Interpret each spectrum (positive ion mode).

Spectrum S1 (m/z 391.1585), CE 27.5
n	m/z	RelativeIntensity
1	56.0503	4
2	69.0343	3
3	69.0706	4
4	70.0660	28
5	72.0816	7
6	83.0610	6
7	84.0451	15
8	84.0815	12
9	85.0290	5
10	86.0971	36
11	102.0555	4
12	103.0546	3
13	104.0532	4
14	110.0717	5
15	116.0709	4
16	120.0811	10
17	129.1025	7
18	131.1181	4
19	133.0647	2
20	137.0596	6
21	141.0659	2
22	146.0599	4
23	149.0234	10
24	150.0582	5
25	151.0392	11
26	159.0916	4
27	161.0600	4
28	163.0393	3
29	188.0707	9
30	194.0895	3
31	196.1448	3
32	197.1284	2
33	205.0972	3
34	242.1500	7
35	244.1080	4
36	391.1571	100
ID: Fragments with one fitting formula: 159.0916 C10H11N2+, 146.0599 C9H8NO+, 141.0659 C6H9N2O2+, 133.0647 C9H9O+, 131.1181 C6H15N2O+, 129.1025 C6H13N2O+, 120.0811 C8H10N+, 116.0709 C5H10NO2+, 110.0717 C5H8N3+, 103.0546 C8H7+, 102.0555 C4H8NO2+, 86.0971 C5H12N+, 85.0290 C4H5O2+, 84.0815 C5H10N+, 84.0451 C4H6NO+, 83.0610 C4H7N2+.

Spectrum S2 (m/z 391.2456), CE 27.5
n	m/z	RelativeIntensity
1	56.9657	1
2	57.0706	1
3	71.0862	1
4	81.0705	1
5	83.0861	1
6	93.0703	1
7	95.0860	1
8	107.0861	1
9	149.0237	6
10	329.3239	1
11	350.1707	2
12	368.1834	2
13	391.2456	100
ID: Ion C21H36NaO5+, likely [M+Na]+ of C21H36O5; structure open.
Peak formulas, by exact mass: 391.2456: C21H36NaO5+ (precursor) | 149.0237: C8H5O3+ | 107.0861: C8H11+ | 95.0860: C7H11+ | 93.0703: C7H9+ | 83.0861: C6H11+ | 81.0705: C6H9+ | 71.0862: C5H11+ | 57.0706: C4H9+

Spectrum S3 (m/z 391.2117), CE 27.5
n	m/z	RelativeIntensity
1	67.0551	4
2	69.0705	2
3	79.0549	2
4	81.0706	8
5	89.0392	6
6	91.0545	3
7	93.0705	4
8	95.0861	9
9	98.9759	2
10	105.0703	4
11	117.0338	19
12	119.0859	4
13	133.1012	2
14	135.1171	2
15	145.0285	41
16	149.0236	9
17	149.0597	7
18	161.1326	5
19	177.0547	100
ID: Ion C22H31O6+, likely [M+H]+ of C22H30O6; structure open.
Ranked candidates for C22H30O6 [M+H]+: COc1cc(C=CC(=O)O)ccc1OC(=O)CCCCCCCCCCC=O (in silico) (6%) | COc1cc(C=CC(=O)OCC(=O)OC2CC(C)CCC2C(C)C)ccc1O (5%) | not listed (89%)
Peak formulas, by exact mass: 177.0547: C10H9O3+ | 161.1326: C12H17+ | 149.0597: C9H9O2+ | 149.0236: C8H5O3+ | 145.0285: C9H5O2+ | 119.0859: C9H11+ | 117.0338: C8H5O+ | 95.0861: C7H11+ | 93.0705: C7H9+ | 89.0392: C7H5+ | 81.0706: C6H9+

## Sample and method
Organism listed for the study: Bassia scoparia
Instrument: Q Exactive
Title: Reference metabolome of Bassia scoparia, several tissues, redundant spectra removed
